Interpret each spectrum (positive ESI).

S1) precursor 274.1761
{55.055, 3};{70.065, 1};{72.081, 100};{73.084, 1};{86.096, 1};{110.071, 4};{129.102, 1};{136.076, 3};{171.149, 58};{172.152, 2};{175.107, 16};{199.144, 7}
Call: [M+H]+ of C12H23N3O4; a weak lead is Val-Val-Gly, CC(C)C(N)C(=O)NC(C(=O)NCC(=O)O)C(C)C or something close to it. (p = 0.59). tR 1.9 min.
Possible structures for C12H23N3O4 [M+H]+ (probability): Val-Val-Gly, CC(C)C(N)C(=O)NC(C(=O)NCC(=O)O)C(C)C: 0.59; none of these: 0.41
Peak assignments: 199.144: C10H19N2O2+ (C2H5NO2 lost); 175.107: C7H15N2O3+ (C5H9NO lost); 171.149: C9H19N2O+; 110.071: C5H8N3+; 72.081: C4H10N+

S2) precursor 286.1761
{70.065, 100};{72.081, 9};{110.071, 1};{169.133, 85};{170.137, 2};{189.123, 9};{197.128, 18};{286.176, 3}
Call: [M+H]+ of C13H23N3O4; a weak lead is Pro-Val-Ala, CC(NC(=O)C(NC(=O)C1CCCN1)C(C)C)C(=O)O or something close to it. (p = 0.69). tR 2.0 min.
Possible structures for C13H23N3O4 [M+H]+ (probability): Pro-Val-Ala, CC(NC(=O)C(NC(=O)C1CCCN1)C(C)C)C(=O)O: 0.69; none of these: 0.31
Peak assignments: 286.176: C13H24N3O4+ precursor; 197.128: C10H17N2O2+ (C3H7NO2 lost); 189.123: C8H17N2O3+ (C5H7NO lost); 169.133: C9H17N2O+; 72.081: C4H10N+; 70.065: C4H8N+

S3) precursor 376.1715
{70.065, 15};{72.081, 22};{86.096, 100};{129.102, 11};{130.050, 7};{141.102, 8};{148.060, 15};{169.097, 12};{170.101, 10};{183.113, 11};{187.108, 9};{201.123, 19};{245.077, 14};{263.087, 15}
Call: Likely formula C15H25N3O8 ([M+H]+, ion C15H26N3O8+). (p = 0.80). tR 2.1 min.
Possible structures for C15H25N3O8 [M+H]+ (probability): Leu-Asp-Glu, CC(C)CC(N)C(=O)NC(CC(=O)O)C(=O)NC(CCC(=O)O)C(=O)O: 0.22; Asp-Ile-Glu, CCC(C)C(NC(=O)C(N)CC(=O)O)C(=O)NC(CCC(=O)O)C(=O)O: 0.07; Ile-Asp-Glu, CCC(C)C(N)C(=O)NC(CC(=O)O)C(=O)NC(CCC(=O)O)C(=O)O: 0.06; Asp-Leu-Glu, CC(C)CC(NC(=O)C(N)CC(=O)O)C(=O)NC(CCC(=O)O)C(=O)O: 0.03; Leu-Glu-Asp, CC(C)CC(N)C(=O)NC(CCC(=O)O)C(=O)NC(CC(=O)O)C(=O)O: 0.03; none of these: 0.59
Peak assignments: 263.087: C9H15N2O7+; 245.077: C9H13N2O6+; 201.123: C9H17N2O3+; 187.108: C8H15N2O3+; 183.113: C9H15N2O2+; 169.097: C8H13N2O2+; 148.060: C5H10NO4+; 141.102: C7H13N2O+; 130.050: C5H8NO3+; 129.102: C6H13N2O+; 86.096: C5H12N+; 72.081: C4H10N+; 70.065: C4H8N+

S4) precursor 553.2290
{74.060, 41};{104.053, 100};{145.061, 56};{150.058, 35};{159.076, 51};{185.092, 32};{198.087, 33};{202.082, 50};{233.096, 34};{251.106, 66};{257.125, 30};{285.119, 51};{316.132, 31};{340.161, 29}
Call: Likely formula C20H36N6O10S ([M+H]+, ion C20H37N6O10S+). This scan alone may not settle the call. (p = 0.72). tR 2.2 min.
Peak assignments: 316.132: C13H22N3O4S+; 285.119: C11H17N4O5+; 257.125: C10H17N4O4+; 202.082: C7H12N3O4+; 198.087: C8H12N3O3+; 185.092: C8H13N2O3+; 159.076: C6H11N2O3+; 150.058: C5H12NO2S+; 145.061: C5H9N2O3+; 104.053: C4H10NS+; 74.060: C3H8NO+

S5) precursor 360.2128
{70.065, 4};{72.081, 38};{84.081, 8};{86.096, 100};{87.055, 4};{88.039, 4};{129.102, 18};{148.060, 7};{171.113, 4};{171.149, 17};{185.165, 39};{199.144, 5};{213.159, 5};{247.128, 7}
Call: [M+H]+ of C16H29N3O6; a weak lead is Leu-Val-Glu, CC(C)CC(N)C(=O)NC(C(=O)NC(CCC(=O)O)C(=O)O)C(C)C or something close to it. Class: Polypeptides. (p = 0.51). tR 2.3 min.
Possible structures for C16H29N3O6 [M+H]+ (probability): Val-Ile-Glu, CCC(C)C(NC(=O)C(N)C(C)C)C(=O)NC(CCC(=O)O)C(=O)O: 0.06; Leu-Val-Glu, CC(C)CC(N)C(=O)NC(C(=O)NC(CCC(=O)O)C(=O)O)C(C)C: 0.04; Ile-Val-Glu, CCC(C)C(N)C(=O)NC(C(=O)NC(CCC(=O)O)C(=O)O)C(C)C: 0.04; none of these: 0.86
Peak assignments: 247.128: C10H19N2O5+; 213.159: C11H21N2O2+; 199.144: C10H19N2O2+; 185.165: C10H21N2O+; 171.149: C9H19N2O+; 171.113: C8H15N2O2+; 148.060: C5H10NO4+; 129.102: C6H13N2O+; 88.039: C3H6NO2+; 87.055: C3H7N2O+; 86.096: C5H12N+; 84.081: C5H10N+; 72.081: C4H10N+; 70.065: C4H8N+

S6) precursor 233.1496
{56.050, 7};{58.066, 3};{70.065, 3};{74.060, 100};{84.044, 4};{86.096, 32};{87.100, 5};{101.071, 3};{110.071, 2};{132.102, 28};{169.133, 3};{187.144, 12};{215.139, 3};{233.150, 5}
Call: Likely formula C10H20N2O4 ([M+H]+, ion C10H21N2O4+). (p = 0.99). tR 2.4 min.
Possible structures for C10H20N2O4 [M+H]+ (probability): Threonylleucine, CC(C)CC(NC(=O)C(N)C(C)O)C(=O)O: 0.30; Thr-Ile, CCC(C)C(NC(=O)C(N)C(C)O)C(=O)O: 0.10; none of these: 0.60
Peak assignments: 233.150: C10H21N2O4+ precursor; 187.144: C9H19N2O2+ (CH2O2 lost); 132.102: C6H14NO2+; 86.096: C5H12N+; 74.060: C3H8NO+; 56.050: C3H6N+

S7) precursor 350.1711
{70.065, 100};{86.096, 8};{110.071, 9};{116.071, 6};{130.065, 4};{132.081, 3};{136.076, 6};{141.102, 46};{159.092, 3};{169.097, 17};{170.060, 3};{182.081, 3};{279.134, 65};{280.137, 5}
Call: [M+H]+ of C17H23N3O5; probably Ala-Pro-Tyr, CC(N)C(=O)N1CCCC1C(=O)NC(Cc1ccc(O)cc1)C(=O)O or a near isomer. (p = 0.73). tR 2.4 min.
Possible structures for C17H23N3O5 [M+H]+ (probability): Ala-Pro-Tyr, CC(N)C(=O)N1CCCC1C(=O)NC(Cc1ccc(O)cc1)C(=O)O: 0.73; none of these: 0.27
Peak assignments: 279.134: C14H19N2O4+ (C3H5NO lost); 169.097: C8H13N2O2+; 141.102: C7H13N2O+; 136.076: C8H10NO+; 116.071: C5H10NO2+; 110.071: C5H8N3+; 86.096: C5H12N+; 70.065: C4H8N+

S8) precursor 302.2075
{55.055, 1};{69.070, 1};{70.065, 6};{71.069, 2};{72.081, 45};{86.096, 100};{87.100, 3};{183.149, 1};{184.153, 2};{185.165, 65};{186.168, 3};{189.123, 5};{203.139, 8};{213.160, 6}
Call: [M+H]+ of C14H27N3O4; a weak lead is Ile-Val-Ala, CCC(C)C(N)C(=O)NC(C(=O)NC(C)C(=O)O)C(C)C or something close to it. Class: Polypeptides. (p = 0.51). tR 2.5 min.
Possible structures for C14H27N3O4 [M+H]+ (probability): Ile-Val-Ala, CCC(C)C(N)C(=O)NC(C(=O)NC(C)C(=O)O)C(C)C: 0.24; Val-Ile-Ala, CCC(C)C(NC(=O)C(N)C(C)C)C(=O)NC(C)C(=O)O: 0.04; Leu-Val-Ala, CC(C)CC(N)C(=O)NC(C(=O)NC(C)C(=O)O)C(C)C: 0.03; none of these: 0.69
Peak assignments: 213.160: C11H21N2O2+ (C3H7NO2 lost); 203.139: C9H19N2O3+ (C5H9NO lost); 189.123: C8H17N2O3+; 185.165: C10H21N2O+; 86.096: C5H12N+; 72.081: C4H10N+; 70.065: C4H8N+

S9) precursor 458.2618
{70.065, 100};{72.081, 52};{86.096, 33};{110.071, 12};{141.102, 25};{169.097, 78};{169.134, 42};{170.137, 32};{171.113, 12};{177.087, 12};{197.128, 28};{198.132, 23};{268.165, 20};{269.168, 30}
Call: Likely formula C20H35N5O7 ([M+H]+, ion C20H36N5O7+). This scan alone may not settle the call. (p = 0.83). tR 2.7 min.
Peak assignments: 268.165: C13H22N3O3+; 197.128: C10H17N2O2+; 177.087: C6H13N2O4+; 171.113: C8H15N2O2+; 169.134: C9H17N2O+; 169.097: C8H13N2O2+; 141.102: C7H13N2O+; 110.071: C5H8N3+; 86.096: C5H12N+; 72.081: C4H10N+; 70.065: C4H8N+

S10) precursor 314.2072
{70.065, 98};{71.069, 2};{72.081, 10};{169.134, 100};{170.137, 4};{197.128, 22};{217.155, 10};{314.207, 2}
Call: [M+H]+ of C15H27N3O4; probably Pro-Val-Val, CC(C)C(NC(=O)C(NC(=O)C1CCCN1)C(C)C)C(=O)O or a near isomer. (p = 0.75). tR 2.7 min.
Possible structures for C15H27N3O4 [M+H]+ (probability): Pro-Val-Val, CC(C)C(NC(=O)C(NC(=O)C1CCCN1)C(C)C)C(=O)O: 0.75; none of these: 0.25
Peak assignments: 314.207: C15H28N3O4+ precursor; 217.155: C10H21N2O3+ (C5H7NO lost); 197.128: C10H17N2O2+; 169.134: C9H17N2O+; 72.081: C4H10N+; 70.065: C4H8N+

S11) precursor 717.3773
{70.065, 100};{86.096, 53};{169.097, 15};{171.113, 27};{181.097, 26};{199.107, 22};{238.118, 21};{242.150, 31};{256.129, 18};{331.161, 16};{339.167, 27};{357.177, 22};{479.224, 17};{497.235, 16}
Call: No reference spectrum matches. Formula: undetermined. Fragments with one fitting formula: 171.113 C8H15N2O2+, 169.097 C8H13N2O2+, 86.096 C5H12N+, 70.065 C4H8N+. tR 2.8 min.

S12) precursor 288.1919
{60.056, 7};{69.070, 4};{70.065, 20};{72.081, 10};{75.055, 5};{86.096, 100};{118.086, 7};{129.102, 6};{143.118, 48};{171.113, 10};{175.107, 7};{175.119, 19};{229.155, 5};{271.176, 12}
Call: [M+H]+ of C13H25N3O4; a weak lead is Ile-Gly-Val, CCC(C)C(N)C(=O)NCC(=O)NC(C(=O)O)C(C)C or something close to it. (p = 0.53). tR 2.8 min.
Possible structures for C13H25N3O4 [M+H]+ (probability): Ile-Gly-Val, CCC(C)C(N)C(=O)NCC(=O)NC(C(=O)O)C(C)C: 0.53; Leu-Gly-Val, CC(C)CC(N)C(=O)NCC(=O)NC(C(=O)O)C(C)C: 0.06; none of these: 0.41
Peak assignments: 229.155: C11H21N2O3+ (C2H5NO lost); 175.107: C7H15N2O3+; 171.113: C8H15N2O2+; 143.118: C7H15N2O+; 129.102: C6H13N2O+; 118.086: C5H12NO2+; 86.096: C5H12N+; 75.055: C2H7N2O+; 72.081: C4H10N+; 70.065: C4H8N+; 69.070: C5H9+

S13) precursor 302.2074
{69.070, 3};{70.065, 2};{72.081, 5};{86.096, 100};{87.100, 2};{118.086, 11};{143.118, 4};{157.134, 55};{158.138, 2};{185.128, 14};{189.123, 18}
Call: [M+H]+ of C14H27N3O4; a weak lead is Ala-Ile-Val, CCC(C)C(NC(=O)C(C)N)C(=O)NC(C(=O)O)C(C)C or something close to it. (p = 0.58). tR 2.9 min.
Possible structures for C14H27N3O4 [M+H]+ (probability): Ala-Ile-Val, CCC(C)C(NC(=O)C(C)N)C(=O)NC(C(=O)O)C(C)C: 0.58; Ala-Leu-Val, CC(C)CC(NC(=O)C(C)N)C(=O)NC(C(=O)O)C(C)C: 0.06; none of these: 0.36
Peak assignments: 189.123: C8H17N2O3+; 185.128: C9H17N2O2+; 157.134: C8H17N2O+; 143.118: C7H15N2O+; 118.086: C5H12NO2+; 86.096: C5H12N+; 72.081: C4H10N+

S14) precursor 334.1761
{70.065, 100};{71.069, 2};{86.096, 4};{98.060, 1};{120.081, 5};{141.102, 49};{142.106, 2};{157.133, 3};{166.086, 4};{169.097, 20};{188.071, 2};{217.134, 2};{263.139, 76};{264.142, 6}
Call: [M+H]+ of C17H23N3O4; probably Ala-Pro-Phe, CC(N)C(=O)N1CCCC1C(=O)NC(Cc1ccccc1)C(=O)O or a near isomer. (p = 0.74). tR 3.0 min.
Possible structures for C17H23N3O4 [M+H]+ (probability): Ala-Pro-Phe, CC(N)C(=O)N1CCCC1C(=O)NC(Cc1ccccc1)C(=O)O: 0.74; none of these: 0.26
Peak assignments: 263.139: C14H19N2O3+ (C3H5NO lost); 169.097: C8H13N2O2+; 141.102: C7H13N2O+; 120.081: C8H10N+; 86.096: C5H12N+; 70.065: C4H8N+

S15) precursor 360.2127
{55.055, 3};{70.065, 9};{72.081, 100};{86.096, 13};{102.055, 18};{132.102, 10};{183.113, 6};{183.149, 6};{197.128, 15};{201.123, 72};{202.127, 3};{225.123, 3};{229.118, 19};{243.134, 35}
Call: Likely formula C16H29N3O6 ([M+H]+, ion C16H30N3O6+). (p = 0.96). tR 3.0 min.
Possible structures for C16H29N3O6 [M+H]+ (probability): Val-Glu-Ile, CCC(C)C(NC(=O)C(CCC(=O)O)NC(=O)C(N)C(C)C)C(=O)O: 0.07; Glu-Val-Ile, CCC(C)C(NC(=O)C(NC(=O)C(N)CCC(=O)O)C(C)C)C(=O)O: 0.03; none of these: 0.90
Peak assignments: 243.134: C11H19N2O4+; 229.118: C10H17N2O4+; 201.123: C9H17N2O3+; 197.128: C10H17N2O2+; 183.149: C10H19N2O+; 183.113: C9H15N2O2+; 132.102: C6H14NO2+; 102.055: C4H8NO2+; 86.096: C5H12N+; 72.081: C4H10N+; 70.065: C4H8N+

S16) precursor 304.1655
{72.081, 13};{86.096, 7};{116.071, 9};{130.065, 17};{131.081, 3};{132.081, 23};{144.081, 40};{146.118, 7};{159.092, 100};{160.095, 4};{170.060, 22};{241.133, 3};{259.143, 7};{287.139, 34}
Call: [M+H]+ of C16H21N3O3; probably tryptophylvaline, CC(C)C(NC(=O)C(N)Cc1c[nH]c2ccccc12)C(=O)O or a near isomer. (p = 0.75). tR 3.1 min.
Possible structures for C16H21N3O3 [M+H]+ (probability): tryptophylvaline, CC(C)C(NC(=O)C(N)Cc1c[nH]c2ccccc12)C(=O)O: 0.75; none of these: 0.25
Peak assignments: 287.139: C16H19N2O3+ (NH3 lost); 259.143: C15H19N2O2+ (CH3NO lost); 170.060: C11H8NO+; 159.092: C10H11N2+; 146.118: C7H16NO2+; 144.081: C10H10N+; 132.081: C9H10N+; 130.065: C9H8N+; 116.071: C5H10NO2+; 86.096: C5H12N+; 72.081: C4H10N+

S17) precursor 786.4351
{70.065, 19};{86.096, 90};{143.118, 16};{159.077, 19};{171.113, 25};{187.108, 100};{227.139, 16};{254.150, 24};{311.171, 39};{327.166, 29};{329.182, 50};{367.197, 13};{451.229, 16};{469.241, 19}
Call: Ion formula probably C34H60N9O12+. (p = 0.59). tR 3.1 min.
Peak assignments: 469.241: C20H33N6O7+; 329.182: C14H25N4O5+; 327.166: C14H23N4O5+; 254.150: C12H20N3O3+; 227.139: C11H19N2O3+; 187.108: C8H15N2O3+; 171.113: C8H15N2O2+; 159.077: C6H11N2O3+; 143.118: C7H15N2O+; 86.096: C5H12N+; 70.065: C4H8N+

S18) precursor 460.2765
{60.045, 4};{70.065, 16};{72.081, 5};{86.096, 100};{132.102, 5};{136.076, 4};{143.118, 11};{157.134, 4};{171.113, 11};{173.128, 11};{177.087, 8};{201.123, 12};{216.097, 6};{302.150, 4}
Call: Ion formula probably C20H38N5O7+. This scan alone may not settle the call. (p = 0.79). tR 3.1 min.
Peak assignments: 216.097: C8H14N3O4+; 201.123: C9H17N2O3+; 177.087: C6H13N2O4+; 173.128: C8H17N2O2+; 171.113: C8H15N2O2+; 157.134: C8H17N2O+; 143.118: C7H15N2O+; 132.102: C6H14NO2+; 86.096: C5H12N+; 72.081: C4H10N+; 70.065: C4H8N+

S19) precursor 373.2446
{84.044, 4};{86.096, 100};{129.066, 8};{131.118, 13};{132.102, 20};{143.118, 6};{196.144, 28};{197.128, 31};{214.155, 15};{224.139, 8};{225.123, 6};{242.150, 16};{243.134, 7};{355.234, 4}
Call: [M+H]+ of C17H32N4O5; a weak lead is Gln-Leu-Ile, CCC(C)C(NC(=O)C(CC(C)C)NC(=O)C(N)CCC(N)=O)C(=O)O or something close to it. (p = 0.51). tR 3.1 min.
Peak assignments: 243.134: C11H19N2O4+; 242.150: C11H20N3O3+; 225.123: C11H17N2O3+; 224.139: C11H18N3O2+; 214.155: C10H20N3O2+; 197.128: C10H17N2O2+; 196.144: C10H18N3O+; 143.118: C7H15N2O+; 132.102: C6H14NO2+; 131.118: C6H15N2O+; 129.066: C5H9N2O2+; 86.096: C5H12N+

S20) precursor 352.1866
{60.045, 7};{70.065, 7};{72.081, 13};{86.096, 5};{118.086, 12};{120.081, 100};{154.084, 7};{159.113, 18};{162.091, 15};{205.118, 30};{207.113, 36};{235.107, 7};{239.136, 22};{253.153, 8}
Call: [M+H]+ of C17H25N3O5; probably Phe-Ser-Val, CC(C)C(NC(=O)C(CO)NC(=O)C(N)Cc1ccccc1)C(=O)O or a near isomer. (p = 0.74). tR 3.1 min.
Possible structures for C17H25N3O5 [M+H]+ (probability): Phe-Ser-Val, CC(C)C(NC(=O)C(CO)NC(=O)C(N)Cc1ccccc1)C(=O)O: 0.74; none of these: 0.26
Peak assignments: 235.107: C12H15N2O3+; 207.113: C11H15N2O2+; 205.118: C8H17N2O4+; 162.091: C10H12NO+; 159.113: C7H15N2O2+; 120.081: C8H10N+; 118.086: C5H12NO2+; 86.096: C5H12N+; 72.081: C4H10N+; 70.065: C4H8N+; 60.045: C2H6NO+

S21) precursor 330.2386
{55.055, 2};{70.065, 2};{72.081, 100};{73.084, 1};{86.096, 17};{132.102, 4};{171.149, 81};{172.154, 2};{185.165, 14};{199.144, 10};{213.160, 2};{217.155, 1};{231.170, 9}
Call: Likely formula C16H31N3O4 ([M+H]+, ion C16H32N3O4+). (p = 0.99). tR 3.2 min.
Possible structures for C16H31N3O4 [M+H]+ (probability): Val-Val-Leu, CC(C)CC(NC(=O)C(NC(=O)C(N)C(C)C)C(C)C)C(=O)O: 0.29; Val-Val-Ile, CCC(C)C(NC(=O)C(NC(=O)C(N)C(C)C)C(C)C)C(=O)O: 0.18; none of these: 0.53
Peak assignments: 231.170: C11H23N2O3+ (C5H9NO lost); 199.144: C10H19N2O2+; 185.165: C10H21N2O+; 171.149: C9H19N2O+; 86.096: C5H12N+; 72.081: C4H10N+

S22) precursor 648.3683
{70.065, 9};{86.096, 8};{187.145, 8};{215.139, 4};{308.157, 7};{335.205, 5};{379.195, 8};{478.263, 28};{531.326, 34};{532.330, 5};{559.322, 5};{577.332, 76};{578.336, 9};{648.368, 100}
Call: Likely formula C29H51N7O8 ([M+Na]+, ion C29H51N7NaO8+). Class: Polypeptides. (p = 0.85). tR 3.2 min.
Peak assignments: 648.368: C29H51N7NaO8+ precursor; 577.332: C26H46N6NaO7+ (C3H5NO lost); 531.326: C25H44N6NaO5+; 478.263: C21H37N5NaO6+; 379.195: C16H28N4NaO5+; 335.205: C15H28N4NaO3+; 308.157: C10H22N5O6+; 215.139: C10H19N2O3+; 187.145: C9H19N2O2+; 86.096: C5H12N+; 70.065: C4H8N+

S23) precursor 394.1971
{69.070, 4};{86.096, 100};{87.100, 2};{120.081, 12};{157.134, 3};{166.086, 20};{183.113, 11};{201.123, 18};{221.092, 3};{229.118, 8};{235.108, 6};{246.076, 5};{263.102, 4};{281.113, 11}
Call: Likely formula C19H27N3O6 ([M+H]+, ion C19H28N3O6+). (p = 1.00). tR 3.3 min.
Possible structures for C19H27N3O6 [M+H]+ (probability): Ile-Asp-Phe, CCC(C)C(N)C(=O)NC(CC(=O)O)C(=O)NC(Cc1ccccc1)C(=O)O: 0.30; Leu-Asp-Phe, CC(C)CC(N)C(=O)NC(CC(=O)O)C(=O)NC(Cc1ccccc1)C(=O)O: 0.12; none of these: 0.58
Peak assignments: 281.113: C13H17N2O5+; 246.076: C13H12NO4+; 235.108: C12H15N2O3+; 229.118: C10H17N2O4+; 201.123: C9H17N2O3+; 183.113: C9H15N2O2+; 166.086: C9H12NO2+; 120.081: C8H10N+; 86.096: C5H12N+

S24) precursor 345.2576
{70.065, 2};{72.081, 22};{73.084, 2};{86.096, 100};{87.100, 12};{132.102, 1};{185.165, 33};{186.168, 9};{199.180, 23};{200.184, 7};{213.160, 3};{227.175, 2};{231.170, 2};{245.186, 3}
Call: Likely formula C17H33N3O4 ([M+H]+, ion C17H34N3O4+). What was isolated is the M+1 isotope of that ion. (p = 0.85). tR 3.3 min.

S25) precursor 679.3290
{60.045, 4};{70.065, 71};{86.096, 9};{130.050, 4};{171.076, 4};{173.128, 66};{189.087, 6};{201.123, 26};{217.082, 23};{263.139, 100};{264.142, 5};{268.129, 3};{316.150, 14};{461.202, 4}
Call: Ion formula probably C31H47N6O11+. (p = 0.56). tR 3.4 min.
Possible structures for C31H46N6O11 [M+H]+ (probability): CC(C)CC(NC(=O)C(N)CO)C(=O)NC(CC(=O)O)C(=O)N1CCCC1C(=O)NC(C(=O)NC(Cc1ccccc1)C(=O)O)C(C)O (in silico): 0.09; CC(C)CC(NC(=O)C(N)CO)C(=O)N1CCCC1C(=O)NC(CO)C(=O)NC(Cc1ccccc1)C(=O)NC(CCC(=O)O)C(=O)O: 0.05; none of these: 0.86
Peak assignments: 316.150: C13H22N3O6+; 263.139: C14H19N2O3+; 217.082: C8H13N2O5+; 201.123: C9H17N2O3+; 189.087: C7H13N2O4+; 173.128: C8H17N2O2+; 171.076: C7H11N2O3+; 130.050: C5H8NO3+; 86.096: C5H12N+; 70.065: C4H8N+

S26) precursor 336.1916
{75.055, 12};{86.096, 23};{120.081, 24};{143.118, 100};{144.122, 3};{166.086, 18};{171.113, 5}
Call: [M+H]+ of C17H25N3O4; a weak lead is Gly-Leu-Phe, CC(C)CC(NC(=O)CN)C(=O)NC(Cc1ccccc1)C(=O)O or something close to it. (p = 0.52). tR 3.4 min.
Possible structures for C17H25N3O4 [M+H]+ (probability): Gly-Ile-Phe, CCC(C)C(NC(=O)CN)C(=O)NC(Cc1ccccc1)C(=O)O: 0.22; Gly-Leu-Phe, CC(C)CC(NC(=O)CN)C(=O)NC(Cc1ccccc1)C(=O)O: 0.19; none of these: 0.59
Peak assignments: 171.113: C8H15N2O2+; 166.086: C9H12NO2+; 143.118: C7H15N2O+; 120.081: C8H10N+; 86.096: C5H12N+; 75.055: C2H7N2O+

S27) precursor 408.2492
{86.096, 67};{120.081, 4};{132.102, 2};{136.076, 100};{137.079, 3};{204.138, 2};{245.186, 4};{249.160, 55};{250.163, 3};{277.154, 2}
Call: [M+H]+ of C21H33N3O5; a weak lead is Tyr-Leu-Ile, CCC(C)C(NC(=O)C(CC(C)C)NC(=O)C(N)Cc1ccc(O)cc1)C(=O)O or something close to it. (p = 0.52). tR 3.5 min.
Possible structures for C21H33N3O5 [M+H]+ (probability): Tyr-Leu-Leu, CC(C)CC(NC(=O)C(CC(C)C)NC(=O)C(N)Cc1ccc(O)cc1)C(=O)O: 0.04; Tyr-Leu-Ile, CCC(C)C(NC(=O)C(CC(C)C)NC(=O)C(N)Cc1ccc(O)cc1)C(=O)O: 0.04; Neurotensin 11-13, CCC(C)C(NC(=O)C(N)Cc1ccc(O)cc1)C(=O)NC(CC(C)C)C(=O)O: 0.03; Leu-Tyr-Ile, CCC(C)C(NC(=O)C(Cc1ccc(O)cc1)NC(=O)C(N)CC(C)C)C(=O)O: 0.03; none of these: 0.86
Peak assignments: 249.160: C14H21N2O2+; 136.076: C8H10NO+; 86.096: C5H12N+

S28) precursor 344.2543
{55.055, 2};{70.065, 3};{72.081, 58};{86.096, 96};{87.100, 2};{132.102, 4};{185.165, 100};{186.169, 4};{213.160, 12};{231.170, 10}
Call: [M+H]+ of C17H33N3O4; a weak lead is Val-Leu-Ile, CCC(C)C(NC(=O)C(CC(C)C)NC(=O)C(N)C(C)C)C(=O)O or something close to it. (p = 0.52). tR 3.5 min.
Possible structures for C17H33N3O4 [M+H]+ (probability): Val-Ile-Ile, CCC(C)C(NC(=O)C(NC(=O)C(N)C(C)C)C(C)CC)C(=O)O: 0.06; Val-Ile-Leu, CCC(C)C(NC(=O)C(N)C(C)C)C(=O)NC(CC(C)C)C(=O)O: 0.04; Val-Leu-Ile, CCC(C)C(NC(=O)C(CC(C)C)NC(=O)C(N)C(C)C)C(=O)O: 0.03; none of these: 0.87
Peak assignments: 231.170: C11H23N2O3+; 213.160: C11H21N2O2+; 185.165: C10H21N2O+; 132.102: C6H14NO2+; 86.096: C5H12N+; 72.081: C4H10N+

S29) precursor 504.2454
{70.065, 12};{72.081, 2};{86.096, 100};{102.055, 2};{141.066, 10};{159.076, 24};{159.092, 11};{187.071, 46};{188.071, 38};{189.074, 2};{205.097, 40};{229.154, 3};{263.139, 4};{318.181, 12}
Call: Likely formula C24H33N5O7 ([M+H]+, ion C24H34N5O7+). (p = 0.84). tR 3.5 min.
Peak assignments: 318.181: C17H24N3O3+; 263.139: C14H19N2O3+; 205.097: C11H13N2O2+; 188.071: C11H10NO2+; 187.071: C7H11N2O4+; 159.092: C10H11N2+; 159.076: C6H11N2O3+; 141.066: C6H9N2O2+; 86.096: C5H12N+; 70.065: C4H8N+

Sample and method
Species named by the depositors: Mammalia
Instrument: Q Exactive
Study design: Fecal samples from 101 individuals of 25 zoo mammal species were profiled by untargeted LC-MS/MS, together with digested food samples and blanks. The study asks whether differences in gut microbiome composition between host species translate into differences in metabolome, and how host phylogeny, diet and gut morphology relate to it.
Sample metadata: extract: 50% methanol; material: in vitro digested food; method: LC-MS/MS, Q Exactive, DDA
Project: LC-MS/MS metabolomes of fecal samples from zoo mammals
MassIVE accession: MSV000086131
